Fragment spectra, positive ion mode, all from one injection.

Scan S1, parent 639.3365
Top (70-100%): [639.339 [precursor] 470.265]
High (30-70%): [345.182 [C19H25N2O4+] 514.254]
Mid (10-30%): [515.256 261.124 [C14H17N2O3+] 471.270 208.099 [C11H14NO3+] 333.065 305.153 [C16H21N2O4+] 344.176 637.315 468.217 [C25H30N3O6+ (loss of C9H17NO2)] 346.184]
Result: Best ion formula, uncertain: C34H47N4O8+. Estimated probability 0.66. Observed at 238 s.

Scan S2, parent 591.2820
Top (70-100%): [287.140 [C16H19N2O3+] 305.151 [C16H21N2O4+]]
Mid (10-30%): [148.079 306.151 [C20H20NO2+] 288.139 261.128 [C19H17O+] 140.071 [C7H10NO2+] 245.128 303.131 [C11H19N4O6+] 277.100 [C17H13N2O2+]]
Low (0-10%): [389.195 [C29H25O+] 283.103 451.201 [C24H27N4O5+ (loss of C8H12O2)] 286.137 [C19H16N3+]]
Result: Best ion formula, uncertain: C32H39N4O7+. Estimated probability 0.58. Observed at 241 s.
Structure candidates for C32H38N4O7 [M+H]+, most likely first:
  COc1cccc2[nH]c(C(=O)NC(CC(C)C)C(=O)NC(CC3CCCNC3=O)C(=O)COC(=O)c3ccccc3)cc12 10%
  COc1cccc2[nH]c(C(=O)NC(CC(C)C)C(=O)NC(CC3CCNC3=O)C(=O)COC(=O)c3ccc(C)cc3)cc12 9%
  COc1cc(-c2ccc(NCCOCCNc3ccc(-c4cc(OC)c(OC)c(OC)c4)nc3)cn2)cc(OC)c1OC 5%
  none of these 76%

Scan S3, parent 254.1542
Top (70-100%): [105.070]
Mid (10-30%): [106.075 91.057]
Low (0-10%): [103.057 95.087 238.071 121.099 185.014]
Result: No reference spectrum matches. Ranked ion formulas (unconfirmed): C17H20NO+ (score 0.69, explains 42%). The first would be C17H19NO as [M+H]+. If C17H20NO+: assigned ions: 105.070 C8H9+, 95.087 C7H11+. Observed at 316 s.

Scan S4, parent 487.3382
Top (70-100%): [299.259 [C18H35O3+ (loss of C7H12N2O4)]]
High (30-70%): [205.082 130.051 [C5H8NO3+] 142.051 [C6H8NO3+]]
Mid (10-30%): [188.055 187.073 [C7H11N2O4+] 155.010 [C5H3N2O4+] 300.261 109.103 [C8H13+] 123.044 95.087 [C7H11+]]
Low (0-10%): [312.251 143.057 123.080 [C8H11O+]]
Result: Best ion formula, uncertain: C25H47N2O7+. Likely class: Carboxylic acids and derivatives. This scan alone may not settle the call. Estimated probability 0.72. Observed at 361 s.
Structure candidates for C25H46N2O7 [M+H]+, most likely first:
  CCCCCCC(O)CCCCCCCCCCC(=O)NC(CCC(=O)NCC(=O)O)C(=O)O (in silico) 10%
  none of these 90%

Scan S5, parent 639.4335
Top (70-100%): [611.437 327.229 299.234 [C16H31N2O3+]]
High (30-70%): [100.113 [C6H14N+] 228.160 [C12H22NO3+] 285.218 [C15H29N2O3+] 639.431 [precursor] 612.441]
Mid (10-30%): [328.232 300.238 458.323 [C23H44N3O6+ (loss of C10H15NO2)] 440.317 [C23H42N3O5+ (loss of C10H17NO3)] 86.098 [C5H12N+] 613.446]
Result: C33H59N4O8+; most likely C33H58N4O8 as [M+H]+. No structure assigned. Likely class: Peptidomimetics. Estimated probability 1.00. Observed at 453 s.
Structure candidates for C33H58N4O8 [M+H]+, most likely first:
  Sporidesmolide-I, CC(C)CC1N=C(O)C(C(C)C)N=C(O)C(C(C)C)OC(=O)C(CC(C)C)N(C)C(=O)C(C(C)C)N=C(O)C(C(C)C)OC1=O 23%
  CC(C)CC1NC(=O)C(C(C)C)NC(=O)CC(C)COC(=O)C(CC(C)C)N(C)C(=O)C(C(C)C)NC(=O)C(C(C)C)OC1=O 22%
  none of these 55%

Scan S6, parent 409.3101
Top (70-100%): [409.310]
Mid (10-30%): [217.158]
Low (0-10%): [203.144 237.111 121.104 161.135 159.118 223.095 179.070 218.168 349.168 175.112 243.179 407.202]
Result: Best ion formula, uncertain: C28H41O2+. This scan alone may not settle the call. Observed at 460 s.

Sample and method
Source: Ceratotherium simum simum
Instrument: maXis
Study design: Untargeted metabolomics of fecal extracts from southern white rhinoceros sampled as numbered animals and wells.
This injection: method: C18 RP-UHPLC, positive mode, Bruker maXis Impact; material: feces; extract: methanol
Title: SD Zoo - TheWilds - Maxis
